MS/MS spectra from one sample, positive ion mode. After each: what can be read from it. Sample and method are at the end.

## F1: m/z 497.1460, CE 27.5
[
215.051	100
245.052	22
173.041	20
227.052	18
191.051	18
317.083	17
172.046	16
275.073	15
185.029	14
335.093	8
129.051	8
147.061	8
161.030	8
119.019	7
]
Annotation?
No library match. No formula scored well. Neutral losses: C6H12O6 to 317.083, C12H20O10 to 173.041.

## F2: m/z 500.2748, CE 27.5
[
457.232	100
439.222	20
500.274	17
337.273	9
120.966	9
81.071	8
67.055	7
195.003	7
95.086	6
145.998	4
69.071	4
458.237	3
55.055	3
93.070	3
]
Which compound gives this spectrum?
A weak lead: LPE 18:2, C23H44NO7P, [M+Na]+. Estimated probability 0.52.
Peak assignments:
500.274 C23H44NNaO7P+ (precursor)
457.232 C21H39NaO7P+ (loss of C2H5N)
439.222 C21H37NaO6P+ (loss of C2H7NO)
337.273 C21H37O3+
195.003 C3H9NaO6P+
145.998 C2H6NNaO3P+
95.086 C7H11+
81.071 C6H9+
67.055 C5H7+

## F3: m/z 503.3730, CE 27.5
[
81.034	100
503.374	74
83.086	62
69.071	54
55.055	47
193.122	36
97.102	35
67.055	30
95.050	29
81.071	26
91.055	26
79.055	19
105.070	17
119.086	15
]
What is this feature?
Best ion formula, uncertain: C31H51O5+. Estimated probability 0.90.
Peak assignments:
503.374 C31H51O5+ (precursor)
193.122 C12H17O2+
119.086 C9H11+
105.070 C8H9+
97.102 C7H13+
95.050 C6H7O+
91.055 C7H7+
83.086 C6H11+
81.071 C6H9+
81.034 C5H5O+
79.055 C6H7+
69.071 C5H9+
67.055 C5H7+
55.055 C4H7+

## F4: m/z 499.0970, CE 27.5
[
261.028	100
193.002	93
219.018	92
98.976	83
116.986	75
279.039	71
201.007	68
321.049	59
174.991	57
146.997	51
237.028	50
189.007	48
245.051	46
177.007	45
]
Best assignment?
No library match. No formula scored well. Neutral losses: C12H20O10 to 174.991.

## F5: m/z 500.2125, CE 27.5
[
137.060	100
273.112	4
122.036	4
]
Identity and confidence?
Tentatively COc1cc(C(CO)C(O)c2ccc(OC3OC(CO)C(O)C(O)C3O)c(OC)c2)ccc1O or a related isomer (C23H30O11, [M+NH4]+). Estimated probability 0.51.
Peak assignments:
273.112 C16H17O4+
137.060 C8H9O2+
Candidates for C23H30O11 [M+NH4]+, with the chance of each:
Hovetrichoside A, COc1cc(C(CO)C(OC2OC(CO)C(O)C(O)C2O)c2ccc(O)c(OC)c2)ccc1O: 0.12
COc1cc(C(CO)C(O)c2ccc(OC3OC(CO)C(O)C(O)C3O)c(OC)c2)ccc1O: 0.11
other: 0.77

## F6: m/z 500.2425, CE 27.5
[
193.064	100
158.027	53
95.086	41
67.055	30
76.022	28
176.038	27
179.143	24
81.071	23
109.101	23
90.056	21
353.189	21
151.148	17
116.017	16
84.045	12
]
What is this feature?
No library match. Formula candidates: C23H38N3O7S+ 0.45. Small ions: 151.148 C11H19+, 109.101 C8H13+, 95.086 C7H11+.

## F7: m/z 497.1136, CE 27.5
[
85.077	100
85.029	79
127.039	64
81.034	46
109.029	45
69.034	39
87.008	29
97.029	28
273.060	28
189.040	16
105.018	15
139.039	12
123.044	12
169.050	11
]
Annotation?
Best ion formula, uncertain: C18H25O16+. Estimated probability 0.77.
Peak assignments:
189.040 C7H9O6+
169.050 C8H9O4+
139.039 C7H7O3+
127.039 C6H7O3+
123.044 C7H7O2+
109.029 C6H5O2+
105.018 C3H5O4+
97.029 C5H5O2+
87.008 C3H3O3+
85.029 C4H5O2+
81.034 C5H5O+
69.034 C4H5O+

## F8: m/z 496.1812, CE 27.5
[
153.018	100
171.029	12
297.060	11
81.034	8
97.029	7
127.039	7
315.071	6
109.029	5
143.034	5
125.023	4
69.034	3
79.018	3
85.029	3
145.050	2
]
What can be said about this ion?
Tentatively C=CCc1ccc(OC2OC(COC(=O)c3cc(O)c(O)c(O)c3)C(O)C(O)C2O)c(OC)c1 or a related isomer (C23H26O11, [M+NH4]+). Estimated probability 0.52.
Peak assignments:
315.071 C13H15O9+
297.060 C13H13O8+
171.029 C7H7O5+
153.018 C7H5O4+
143.034 C6H7O4+
127.039 C6H7O3+
109.029 C6H5O2+
97.029 C5H5O2+
81.034 C5H5O+
Candidates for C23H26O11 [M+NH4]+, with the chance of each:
C=CCc1ccc(OC2OC(COC(=O)c3cc(O)c(O)c(O)c3)C(O)C(O)C2O)c(OC)c1: 0.31
Lindleyin, CC(=O)CCc1ccc(OC2OC(COC(=O)c3cc(O)c(O)c(O)c3)C(O)C(O)C2O)cc1: 0.14
other: 0.55

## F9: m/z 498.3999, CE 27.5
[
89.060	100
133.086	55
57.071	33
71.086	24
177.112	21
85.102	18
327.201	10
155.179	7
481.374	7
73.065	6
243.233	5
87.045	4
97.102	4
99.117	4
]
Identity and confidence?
Tentatively CCCCCCCCCCCOCCOCCOCCOCCOCCOCCOCCO or a related isomer (C25H52O8, [M+NH4]+). Estimated probability 0.52.
Peak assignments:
481.374 C25H53O8+ (loss of NH3)
327.201 C14H31O8+
243.233 C15H31O2+
177.112 C8H17O4+
155.179 C11H23+
133.086 C6H13O3+
99.117 C7H15+
97.102 C7H13+
89.060 C4H9O2+
87.045 C4H7O2+
85.102 C6H13+
73.065 C4H9O+
71.086 C5H11+
57.071 C4H9+
Candidates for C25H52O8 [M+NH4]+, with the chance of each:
CCCCCCCCCCOCC(C)OCCOCCOCCOCCOCCOCCO: 0.30
CCCCCCCCCCCOCCOCCOCCOCCOCCOCCOCCO: 0.12
other: 0.58

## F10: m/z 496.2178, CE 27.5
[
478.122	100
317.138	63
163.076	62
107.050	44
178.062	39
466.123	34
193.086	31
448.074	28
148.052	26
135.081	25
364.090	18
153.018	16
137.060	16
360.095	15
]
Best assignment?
Best ion formula, uncertain: C24H34NO10+. Estimated probability 0.59.
Peak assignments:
317.138 C18H21O5+
193.086 C11H13O3+
178.062 C10H10O3+•
163.076 C10H11O2+
153.018 C7H5O4+
148.052 C9H8O2+•
137.060 C8H9O2+
135.081 C9H11O+
107.050 C7H7O+

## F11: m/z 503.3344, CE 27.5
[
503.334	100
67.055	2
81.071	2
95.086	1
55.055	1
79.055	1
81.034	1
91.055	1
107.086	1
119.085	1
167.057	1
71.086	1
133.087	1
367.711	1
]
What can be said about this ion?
Best ion formula, uncertain: C28H48NaO6+. Estimated probability 0.76.
Peak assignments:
503.334 C28H48NaO6+ (precursor)
119.085 C9H11+
107.086 C8H11+
95.086 C7H11+
91.055 C7H7+
81.071 C6H9+
81.034 C5H5O+
79.055 C6H7+
71.086 C5H11+
67.055 C5H7+
55.055 C4H7+
Candidates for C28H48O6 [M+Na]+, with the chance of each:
Brassinolide, CC(C)C(C)C(O)C(O)C(C)C1CCC2C3COC(=O)C4CC(O)C(O)CC4(C)C3CCC12C: 0.29
other: 0.71

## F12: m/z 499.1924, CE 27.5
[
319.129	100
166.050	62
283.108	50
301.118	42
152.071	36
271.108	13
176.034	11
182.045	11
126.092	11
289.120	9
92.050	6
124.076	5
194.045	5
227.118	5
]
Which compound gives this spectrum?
Likely formula C22H30N2O11 ([M+H]+, ion C22H31N2O11+). Estimated probability 0.83.
Peak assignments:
319.129 C16H19N2O5+
301.118 C16H17N2O4+
271.108 C15H15N2O3+
227.118 C14H15N2O+
194.045 C9H8NO4+
182.045 C8H8NO4+
176.034 C9H6NO3+
166.050 C8H8NO3+
152.071 C8H10NO2+
126.092 C7H12NO+
124.076 C7H10NO+
92.050 C6H6N+

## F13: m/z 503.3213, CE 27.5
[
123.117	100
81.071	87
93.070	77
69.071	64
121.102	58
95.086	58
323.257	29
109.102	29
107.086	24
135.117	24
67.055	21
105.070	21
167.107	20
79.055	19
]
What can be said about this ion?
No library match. No formula scored well. Small ions: 135.117 C10H15+, 123.117 C9H15+, 121.102 C9H13+, 109.102 C8H13+, 107.086 C8H11+, 105.070 C8H9+, 95.086 C7H11+, 93.070 C7H9+.

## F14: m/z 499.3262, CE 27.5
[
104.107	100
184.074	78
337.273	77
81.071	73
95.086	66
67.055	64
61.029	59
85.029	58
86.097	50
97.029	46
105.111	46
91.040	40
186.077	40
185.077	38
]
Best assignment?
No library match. No formula scored well. Neutral losses: C6H10O5 to 337.273. Small ions: 104.107 C5H14NO+.

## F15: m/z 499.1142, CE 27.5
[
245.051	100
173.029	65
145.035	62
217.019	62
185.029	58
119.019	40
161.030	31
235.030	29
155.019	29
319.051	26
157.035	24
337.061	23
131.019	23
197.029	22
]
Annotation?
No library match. Formula candidates: C22H24N2NaO8S+ 0.21. Neutral losses: C6H10O5 to 337.061, C6H12O6 to 319.051.

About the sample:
Study organism: Indigofera bungeana
Instrument: Q Exactive
Data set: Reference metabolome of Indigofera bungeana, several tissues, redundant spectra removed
